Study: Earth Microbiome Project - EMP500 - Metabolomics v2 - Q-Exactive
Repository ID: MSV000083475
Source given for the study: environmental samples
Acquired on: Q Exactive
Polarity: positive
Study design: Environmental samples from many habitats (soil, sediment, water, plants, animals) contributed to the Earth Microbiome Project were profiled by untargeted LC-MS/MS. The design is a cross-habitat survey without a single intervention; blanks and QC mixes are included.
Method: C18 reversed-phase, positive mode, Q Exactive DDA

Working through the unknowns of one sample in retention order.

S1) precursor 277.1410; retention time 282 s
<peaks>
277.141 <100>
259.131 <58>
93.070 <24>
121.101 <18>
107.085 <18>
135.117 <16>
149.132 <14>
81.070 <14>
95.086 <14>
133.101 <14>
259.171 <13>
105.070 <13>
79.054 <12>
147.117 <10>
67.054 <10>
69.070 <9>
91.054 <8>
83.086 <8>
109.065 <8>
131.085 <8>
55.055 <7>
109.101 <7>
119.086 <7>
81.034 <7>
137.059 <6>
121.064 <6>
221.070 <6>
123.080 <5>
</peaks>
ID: Ion C14H22NaO4+, likely [M+Na]+ of C14H22O4; structure open.
Peaks:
  277.141 = C14H22NaO4+ precursor
  259.131 = C14H20NaO3+ loss of H2O
  149.132 = C11H17+ loss of C3H5NaO4
  147.117 = C11H15+ loss of C3H7NaO4
  137.059 = C8H9O2+ loss of C6H13NaO2
  135.117 = C10H15+ loss of C4H7NaO4
  133.101 = C10H13+ loss of C4H9NaO4
  131.085 = C10H11+ loss of C4H11NaO4
  123.080 = C8H11O+ loss of C6H11NaO3
  121.101 = C9H13+ loss of C5H9NaO4
  121.064 = C8H9O+ loss of C6H13NaO3
  119.086 = C9H11+ loss of C5H11NaO4
  109.101 = C8H13+ loss of C6H9NaO4
  109.065 = C7H9O+ loss of C7H13NaO3
  107.085 = C8H11+ loss of C6H11NaO4
  105.070 = C8H9+ loss of C6H13NaO4
  95.086 = C7H11+ loss of C7H11NaO4
  93.070 = C7H9+ loss of C7H13NaO4
  91.054 = C7H7+ loss of C7H15NaO4
  83.086 = C6H11+ loss of C8H11NaO4
  81.070 = C6H9+ loss of C8H13NaO4
  81.034 = C5H5O+ loss of C9H17NaO3
  79.054 = C6H7+ loss of C8H15NaO4
  69.070 = C5H9+
  67.054 = C5H7+
  55.055 = C4H7+

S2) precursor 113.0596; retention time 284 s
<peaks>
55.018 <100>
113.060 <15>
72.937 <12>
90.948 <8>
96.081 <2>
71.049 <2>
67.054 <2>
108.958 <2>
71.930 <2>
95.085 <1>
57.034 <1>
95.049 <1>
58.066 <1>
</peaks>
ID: Ion C6H9O2+, likely [M+H]+ of C6H8O2; structure open. This scan alone may not settle the call.
Peaks:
  113.060 = C6H9O2+ precursor
  55.018 = C3H3O+ loss of C3H6O
Possible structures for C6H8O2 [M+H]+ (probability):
  2-(Methoxymethyl)furan, COCc1ccco1 12%
  4-methoxy-4H-pyran, COC1C=COC=C1 3%
  other 85%

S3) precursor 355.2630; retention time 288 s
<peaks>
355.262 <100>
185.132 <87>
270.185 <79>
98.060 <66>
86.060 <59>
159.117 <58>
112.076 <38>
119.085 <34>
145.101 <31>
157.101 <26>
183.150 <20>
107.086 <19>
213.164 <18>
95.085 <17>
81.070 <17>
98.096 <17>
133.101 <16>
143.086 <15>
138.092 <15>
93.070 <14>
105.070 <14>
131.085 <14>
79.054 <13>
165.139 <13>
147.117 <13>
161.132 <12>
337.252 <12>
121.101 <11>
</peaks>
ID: Ion C24H35O2+, likely [M+H-2H2O]+ of C24H38O4; structure open. Likely class: Steroids and steroid derivatives.
Peaks:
  355.262 = C24H35O2+ precursor
  337.252 = C24H33O+ loss of H2O
  213.164 = C16H21+ loss of C8H14O2
  185.132 = C14H17+ loss of C10H18O2
  161.132 = C12H17+ loss of C12H18O2
  159.117 = C12H15+ loss of C12H20O2
  157.101 = C12H13+ loss of C12H22O2
  147.117 = C11H15+
  145.101 = C11H13+
  143.086 = C11H11+
  133.101 = C10H13+
  131.085 = C10H11+
  121.101 = C9H13+
  119.085 = C9H11+
  107.086 = C8H11+
  105.070 = C8H9+
  95.085 = C7H11+
  93.070 = C7H9+
  81.070 = C6H9+
  79.054 = C6H7+
Possible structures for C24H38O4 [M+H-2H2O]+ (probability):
  Apocholic acid, CC(CCC(=O)O)C1CCC2=C3CCC4CC(O)CCC4(C)C3CC(O)C21C 10%
  7alpha,12alpha-Dihydroxy-5beta-chol-3-en-24-oic Acid, CC(CCC(=O)O)C1CCC2C3C(O)CC4C=CCCC4(C)C3CC(O)C12C 7%
  7alpha-hydroxy-3-oxo-5beta-cholan-24-oate, CC(CCC(=O)O)C1CCC2C3C(O)CC4CC(=O)CCC4(C)C3CCC12C 5%
  other 78%

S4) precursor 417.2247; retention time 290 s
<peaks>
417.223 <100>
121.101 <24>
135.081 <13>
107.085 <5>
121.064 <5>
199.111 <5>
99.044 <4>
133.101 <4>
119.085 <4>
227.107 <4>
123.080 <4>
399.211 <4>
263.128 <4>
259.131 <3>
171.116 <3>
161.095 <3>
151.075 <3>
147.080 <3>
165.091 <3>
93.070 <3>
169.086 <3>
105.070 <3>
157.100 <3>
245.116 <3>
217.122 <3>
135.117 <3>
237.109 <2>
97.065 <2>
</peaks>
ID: Ion formula probably C22H34NaO6+.
Peaks:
  417.223 = C22H34NaO6+ precursor
  263.128 = C15H19O4+ loss of C7H15NaO2
  259.131 = C14H20NaO3+ loss of C8H14O3
  245.116 = C13H18NaO3+ loss of C9H16O3
  237.109 = C11H18NaO4+ loss of C11H16O2
  227.107 = C15H15O2+ loss of C7H19NaO4
  217.122 = C14H17O2+
  199.111 = C14H15O+
  171.116 = C13H15+
  169.086 = C9H13O3+
  165.091 = C10H13O2+
  161.095 = C11H13O+
  157.100 = C12H13+
  151.075 = C9H11O2+
  147.080 = C10H11O+
  135.117 = C10H15+
  135.081 = C9H11O+
  133.101 = C10H13+
  123.080 = C8H11O+
  121.101 = C9H13+
  121.064 = C8H9O+
  119.085 = C9H11+
  107.085 = C8H11+
  105.070 = C8H9+
  99.044 = C5H7O2+
  97.065 = C6H9O+
  93.070 = C7H9+

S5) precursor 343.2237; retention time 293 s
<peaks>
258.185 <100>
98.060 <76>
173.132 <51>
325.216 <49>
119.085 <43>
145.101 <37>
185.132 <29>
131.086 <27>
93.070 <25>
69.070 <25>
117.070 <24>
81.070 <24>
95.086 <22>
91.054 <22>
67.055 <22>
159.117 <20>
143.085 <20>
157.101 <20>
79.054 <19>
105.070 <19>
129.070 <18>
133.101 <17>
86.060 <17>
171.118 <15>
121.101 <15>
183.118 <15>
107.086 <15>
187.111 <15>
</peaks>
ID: Tentative formulas, best first: C17H31N2O5+ (94% of fragment height). Top candidate: [M+H]+ of C17H30N2O5. If C17H31N2O5+: main product ions: 187.111 C13H15O+, 185.132 C14H17+, 183.118 C14H15+, 173.132 C13H17+, 171.118 C13H15+, 159.117 C12H15+, 157.101 C12H13+, 145.101 C11H13+, 143.085 C11H11+, 133.101 C10H13+, 131.086 C10H11+, 129.070 C10H9+, 121.101 C9H13+, 119.085 C9H11+, 117.070 C9H9+, 107.086 C8H11+, 105.070 C8H9+, 98.060 C5H8NO+, 95.086 C7H11+, 93.070 C7H9+, 91.054 C7H7+, 86.060 C4H8NO+, 81.070 C6H9+, 79.054 C6H7+, 69.070 C5H9+, 67.055 C5H7+. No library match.

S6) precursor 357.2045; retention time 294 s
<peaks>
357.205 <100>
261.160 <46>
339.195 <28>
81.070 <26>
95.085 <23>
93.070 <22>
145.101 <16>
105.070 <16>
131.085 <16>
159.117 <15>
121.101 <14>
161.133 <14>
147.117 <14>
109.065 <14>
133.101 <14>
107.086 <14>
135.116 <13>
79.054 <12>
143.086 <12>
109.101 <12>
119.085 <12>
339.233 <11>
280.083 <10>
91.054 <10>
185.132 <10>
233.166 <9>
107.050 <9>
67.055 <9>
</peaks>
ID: Ion formula probably C22H29O4+. This scan alone may not settle the call.
Peaks:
  357.205 = C22H29O4+ precursor
  339.195 = C22H27O3+ loss of H2O
  185.132 = C14H17+ loss of C8H12O4
  161.133 = C12H17+ loss of C10H12O4
  159.117 = C12H15+ loss of C10H14O4
  147.117 = C11H15+
  145.101 = C11H13+
  143.086 = C11H11+
  135.116 = C10H15+
  133.101 = C10H13+
  131.085 = C10H11+
  121.101 = C9H13+
  119.085 = C9H11+
  109.101 = C8H13+
  109.065 = C7H9O+
  107.086 = C8H11+
  107.050 = C7H7O+
  105.070 = C8H9+
  95.085 = C7H11+
  93.070 = C7H9+
  91.054 = C7H7+
  81.070 = C6H9+
  79.054 = C6H7+
  67.055 = C5H7+

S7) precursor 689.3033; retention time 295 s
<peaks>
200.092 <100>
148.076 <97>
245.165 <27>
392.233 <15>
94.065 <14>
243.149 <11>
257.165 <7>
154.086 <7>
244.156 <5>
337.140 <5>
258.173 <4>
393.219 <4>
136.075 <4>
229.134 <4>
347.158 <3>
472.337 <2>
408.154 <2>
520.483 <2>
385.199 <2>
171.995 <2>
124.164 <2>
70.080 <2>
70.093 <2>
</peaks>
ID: By mass alone: 154.086 C8H12NO2+, 94.065 C6H8N+. No formula scored well. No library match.

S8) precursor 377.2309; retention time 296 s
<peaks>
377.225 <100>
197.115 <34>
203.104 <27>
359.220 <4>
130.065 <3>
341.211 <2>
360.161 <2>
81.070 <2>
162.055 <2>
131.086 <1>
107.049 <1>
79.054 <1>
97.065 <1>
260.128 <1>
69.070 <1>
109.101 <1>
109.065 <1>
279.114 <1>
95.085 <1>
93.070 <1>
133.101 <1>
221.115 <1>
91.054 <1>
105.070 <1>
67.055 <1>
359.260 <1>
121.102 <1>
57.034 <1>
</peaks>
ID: Precursor loses H2O to 359.220. By mass alone: 130.065 C9H8N+. No formula scored well. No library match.

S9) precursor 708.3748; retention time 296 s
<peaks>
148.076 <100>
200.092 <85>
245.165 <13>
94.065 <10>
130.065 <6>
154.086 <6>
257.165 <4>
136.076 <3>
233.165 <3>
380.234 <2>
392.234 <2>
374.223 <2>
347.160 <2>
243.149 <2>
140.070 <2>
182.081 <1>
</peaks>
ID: By mass alone: 154.086 C8H12NO2+, 130.065 C9H8N+, 94.065 C6H8N+. No formula scored well. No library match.

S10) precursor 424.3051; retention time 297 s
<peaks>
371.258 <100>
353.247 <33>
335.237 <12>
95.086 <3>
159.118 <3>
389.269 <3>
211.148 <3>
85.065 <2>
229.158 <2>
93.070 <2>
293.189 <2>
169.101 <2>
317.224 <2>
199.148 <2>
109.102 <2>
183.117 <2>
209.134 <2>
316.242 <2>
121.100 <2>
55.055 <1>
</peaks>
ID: Tentatively 3-Dehydrocholic acid, CC(CCC(=O)O)C1CCC2C3C(O)CC4CC(=O)CCC4(C)C3CC(O)C12C (C24H38O5, [M+NH4]+). Likely class: Steroids and steroid derivatives.
Peaks:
  371.258 = C24H35O3+ loss of 2 H2O + NH3
  353.247 = C24H33O2+ loss of H9NO3
  335.237 = C24H31O+ loss of H11NO4
Possible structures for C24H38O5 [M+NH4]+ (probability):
  3-Dehydrocholic acid, CC(CCC(=O)O)C1CCC2C3C(O)CC4CC(=O)CCC4(C)C3CC(O)C12C 67%
  other 33%

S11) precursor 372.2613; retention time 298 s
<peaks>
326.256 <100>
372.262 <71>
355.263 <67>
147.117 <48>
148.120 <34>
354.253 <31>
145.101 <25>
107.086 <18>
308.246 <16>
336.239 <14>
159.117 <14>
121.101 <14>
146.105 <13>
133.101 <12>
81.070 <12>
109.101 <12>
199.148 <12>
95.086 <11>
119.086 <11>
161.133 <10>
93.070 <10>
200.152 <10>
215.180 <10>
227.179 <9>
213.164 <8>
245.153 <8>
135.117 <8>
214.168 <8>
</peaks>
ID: Ion formula probably C24H35O3+. What was isolated is the M+1 isotope of that ion.

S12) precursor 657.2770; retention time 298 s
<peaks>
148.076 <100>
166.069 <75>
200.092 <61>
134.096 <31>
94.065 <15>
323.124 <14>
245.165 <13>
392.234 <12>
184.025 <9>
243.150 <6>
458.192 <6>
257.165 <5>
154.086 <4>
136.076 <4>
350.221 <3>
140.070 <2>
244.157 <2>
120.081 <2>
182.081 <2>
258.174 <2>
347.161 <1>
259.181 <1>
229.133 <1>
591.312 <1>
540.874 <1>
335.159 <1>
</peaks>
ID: By mass alone: 134.096 C9H12N+, 94.065 C6H8N+. No formula scored well. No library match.

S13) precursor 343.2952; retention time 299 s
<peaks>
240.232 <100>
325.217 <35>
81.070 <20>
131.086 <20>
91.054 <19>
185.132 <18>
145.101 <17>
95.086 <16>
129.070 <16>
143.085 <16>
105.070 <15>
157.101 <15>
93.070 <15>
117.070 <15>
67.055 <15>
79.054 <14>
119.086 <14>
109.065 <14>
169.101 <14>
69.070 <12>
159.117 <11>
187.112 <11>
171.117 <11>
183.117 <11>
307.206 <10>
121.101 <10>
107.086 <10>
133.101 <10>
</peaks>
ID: Ion formula probably C19H39N2O3+.
Peaks:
  240.232 = C15H30NO+ loss of C4H9NO2
  187.112 = C13H15O+ loss of C6H24N2O2
  185.132 = C14H17+ loss of C5H22N2O3
  183.117 = C14H15+ loss of C5H24N2O3
  171.117 = C13H15+ loss of C6H24N2O3
  169.101 = C13H13+ loss of C6H26N2O3
  159.117 = C12H15+ loss of C7H24N2O3
  157.101 = C12H13+ loss of C7H26N2O3
  145.101 = C11H13+ loss of C8H26N2O3
  143.085 = C11H11+
  133.101 = C10H13+
  131.086 = C10H11+
  129.070 = C10H9+
  121.101 = C9H13+
  119.086 = C9H11+
  117.070 = C9H9+
  109.065 = C7H9O+
  107.086 = C8H11+
  105.070 = C8H9+
  95.086 = C7H11+
  93.070 = C7H9+
  91.054 = C7H7+
  81.070 = C6H9+
  79.054 = C6H7+
  69.070 = C5H9+
  67.055 = C5H7+

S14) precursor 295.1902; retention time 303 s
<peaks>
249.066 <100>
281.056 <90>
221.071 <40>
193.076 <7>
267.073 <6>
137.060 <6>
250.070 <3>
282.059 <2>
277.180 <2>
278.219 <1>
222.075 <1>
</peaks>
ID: The ion is C17H27O4+. This scan alone may not settle the call. Much of the strong signal is not assigned to this ion.

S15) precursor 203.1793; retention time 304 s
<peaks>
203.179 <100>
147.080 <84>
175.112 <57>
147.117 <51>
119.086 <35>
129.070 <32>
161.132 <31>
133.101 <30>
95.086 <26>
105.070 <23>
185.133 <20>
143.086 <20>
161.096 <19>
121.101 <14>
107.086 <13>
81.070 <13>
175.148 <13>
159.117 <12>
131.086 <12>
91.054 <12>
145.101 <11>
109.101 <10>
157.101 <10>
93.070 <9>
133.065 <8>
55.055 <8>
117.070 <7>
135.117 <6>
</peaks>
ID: The ion is C15H23+.
Peaks:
  203.179 = C15H23+ precursor
  175.148 = C13H19+ loss of C2H4
  161.132 = C12H17+ loss of C3H6
  159.117 = C12H15+ loss of C3H8
  147.117 = C11H15+ loss of C4H8
  145.101 = C11H13+ loss of C4H10
  135.117 = C10H15+ loss of C5H8
  133.101 = C10H13+ loss of C5H10
  131.086 = C10H11+ loss of C5H12
  121.101 = C9H13+ loss of C6H10
  119.086 = C9H11+ loss of C6H12
  117.070 = C9H9+ loss of C6H14
  109.101 = C8H13+ loss of C7H10
  107.086 = C8H11+ loss of C7H12
  105.070 = C8H9+ loss of C7H14
  95.086 = C7H11+ loss of C8H12
  93.070 = C7H9+ loss of C8H14
  91.054 = C7H7+ loss of C8H16
  81.070 = C6H9+ loss of C9H14
  55.055 = C4H7+ loss of C11H16

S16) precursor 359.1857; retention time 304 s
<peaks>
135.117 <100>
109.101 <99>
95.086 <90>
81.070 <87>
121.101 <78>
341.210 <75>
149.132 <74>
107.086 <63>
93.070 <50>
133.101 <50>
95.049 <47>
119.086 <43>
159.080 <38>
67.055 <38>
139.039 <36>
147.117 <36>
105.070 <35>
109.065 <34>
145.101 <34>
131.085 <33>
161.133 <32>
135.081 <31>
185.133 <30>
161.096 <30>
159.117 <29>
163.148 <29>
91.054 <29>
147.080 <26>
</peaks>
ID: Ion formula probably C21H27O5+.
Peaks:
  185.133 = C14H17+ loss of C7H10O5
  163.148 = C12H19+ loss of C9H8O5
  161.133 = C12H17+ loss of C9H10O5
  161.096 = C11H13O+ loss of C10H14O4
  159.117 = C12H15+
  159.080 = C11H11O+
  149.132 = C11H17+
  147.117 = C11H15+
  147.080 = C10H11O+
  145.101 = C11H13+
  139.039 = C7H7O3+
  135.117 = C10H15+
  135.081 = C9H11O+
  133.101 = C10H13+
  131.085 = C10H11+
  121.101 = C9H13+
  119.086 = C9H11+
  109.101 = C8H13+
  109.065 = C7H9O+
  107.086 = C8H11+
  105.070 = C8H9+
  95.086 = C7H11+
  95.049 = C6H7O+
  93.070 = C7H9+
  91.054 = C7H7+
  81.070 = C6H9+
  67.055 = C5H7+

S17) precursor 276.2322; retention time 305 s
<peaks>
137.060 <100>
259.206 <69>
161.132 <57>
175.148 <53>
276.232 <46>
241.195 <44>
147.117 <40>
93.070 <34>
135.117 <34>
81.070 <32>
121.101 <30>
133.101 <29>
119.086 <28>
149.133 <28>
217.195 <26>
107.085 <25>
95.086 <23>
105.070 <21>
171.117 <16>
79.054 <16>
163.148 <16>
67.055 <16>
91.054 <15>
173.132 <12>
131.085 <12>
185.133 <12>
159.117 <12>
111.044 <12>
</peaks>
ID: The ion is C18H30NO+.
Peaks:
  276.232 = C18H30NO+ precursor
  259.206 = C18H27O+ loss of NH3
  241.195 = C18H25+ loss of H2O + NH3
  217.195 = C16H25+ loss of C2H5NO
  175.148 = C13H19+ loss of C5H11NO
  173.132 = C13H17+ loss of C5H13NO
  163.148 = C12H19+ loss of C6H11NO
  161.132 = C12H17+ loss of C6H13NO
  159.117 = C12H15+ loss of C6H15NO
  149.133 = C11H17+ loss of C7H13NO
  147.117 = C11H15+ loss of C7H15NO
  135.117 = C10H15+ loss of C8H15NO
  133.101 = C10H13+ loss of C8H17NO
  131.085 = C10H11+ loss of C8H19NO
  121.101 = C9H13+ loss of C9H17NO
  119.086 = C9H11+ loss of C9H19NO
  107.085 = C8H11+ loss of C10H19NO
  105.070 = C8H9+ loss of C10H21NO
  95.086 = C7H11+ loss of C11H19NO
  93.070 = C7H9+ loss of C11H21NO
  91.054 = C7H7+ loss of C11H23NO
  81.070 = C6H9+ loss of C12H21NO
  79.054 = C6H7+ loss of C12H23NO
  67.055 = C5H7+

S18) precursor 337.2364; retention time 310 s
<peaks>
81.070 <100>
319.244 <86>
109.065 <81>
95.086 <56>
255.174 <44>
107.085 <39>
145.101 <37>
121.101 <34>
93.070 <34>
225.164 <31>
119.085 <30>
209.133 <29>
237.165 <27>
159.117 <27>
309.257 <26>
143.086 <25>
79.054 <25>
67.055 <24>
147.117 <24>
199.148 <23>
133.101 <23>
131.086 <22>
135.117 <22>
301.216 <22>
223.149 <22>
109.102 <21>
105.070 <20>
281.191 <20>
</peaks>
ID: Ion formula probably C20H33O4+.
Peaks:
  301.216 = C20H29O2+ loss of 2 H2O
  255.174 = C18H23O+ loss of C2H10O3
  237.165 = C18H21+ loss of C2H12O4
  225.164 = C17H21+ loss of C3H12O4
  223.149 = C17H19+ loss of C3H14O4
  159.117 = C12H15+ loss of C8H18O4
  147.117 = C11H15+ loss of C9H18O4
  145.101 = C11H13+ loss of C9H20O4
  143.086 = C11H11+ loss of C9H22O4
  135.117 = C10H15+
  133.101 = C10H13+
  131.086 = C10H11+
  121.101 = C9H13+
  119.085 = C9H11+
  109.102 = C8H13+
  109.065 = C7H9O+
  107.085 = C8H11+
  105.070 = C8H9+
  95.086 = C7H11+
  93.070 = C7H9+
  81.070 = C6H9+
  79.054 = C6H7+
  67.055 = C5H7+

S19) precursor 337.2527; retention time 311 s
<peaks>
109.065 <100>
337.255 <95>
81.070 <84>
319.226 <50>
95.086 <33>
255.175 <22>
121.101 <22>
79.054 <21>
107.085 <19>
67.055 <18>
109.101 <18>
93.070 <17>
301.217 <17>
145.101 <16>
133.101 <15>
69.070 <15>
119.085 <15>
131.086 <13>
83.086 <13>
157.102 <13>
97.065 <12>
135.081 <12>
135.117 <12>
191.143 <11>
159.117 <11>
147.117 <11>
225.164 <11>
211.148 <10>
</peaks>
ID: Ion formula probably C24H33O+. This scan alone may not settle the call.
Peaks:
  337.255 = C24H33O+ precursor
  255.175 = C18H23O+ loss of C6H10
  225.164 = C17H21+ loss of C7H12O
  211.148 = C16H19+ loss of C8H14O
  191.143 = C13H19O+ loss of C11H14
  159.117 = C12H15+ loss of C12H18O
  157.102 = C12H13+ loss of C12H20O
  147.117 = C11H15+ loss of C13H18O
  145.101 = C11H13+ loss of C13H20O
  135.117 = C10H15+
  135.081 = C9H11O+
  133.101 = C10H13+
  131.086 = C10H11+
  121.101 = C9H13+
  119.085 = C9H11+
  109.101 = C8H13+
  109.065 = C7H9O+
  107.085 = C8H11+
  97.065 = C6H9O+
  95.086 = C7H11+
  93.070 = C7H9+
  83.086 = C6H11+
  81.070 = C6H9+
  79.054 = C6H7+
  69.070 = C5H9+
  67.055 = C5H7+
